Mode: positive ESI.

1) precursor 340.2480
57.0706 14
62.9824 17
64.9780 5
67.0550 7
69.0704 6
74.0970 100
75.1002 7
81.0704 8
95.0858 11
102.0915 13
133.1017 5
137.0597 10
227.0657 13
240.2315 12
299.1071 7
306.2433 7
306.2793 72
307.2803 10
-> Ion formula probably C19H34NO4+. Confidence 0.86. It comes off at 6.7 min.
Peak assignments: m/z 137.0597 C8H9O2+ | m/z 102.0915 C5H12NO+ | m/z 95.0858 C7H11+ | m/z 81.0704 C6H9+ | m/z 74.0970 C4H12N+ | m/z 69.0704 C5H9+ | m/z 67.0550 C5H7+ | m/z 57.0706 C4H9+

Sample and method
Source given for the study: environmental samples
Instrument: Q Exactive HF
Preparation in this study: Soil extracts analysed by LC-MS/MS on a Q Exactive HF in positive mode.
Run details: material: forest soil; method: positive mode LC-MS/MS, Q Exactive HF; setting: forest
Data set: Tuebingen Forest Soil Meta-Metabolome
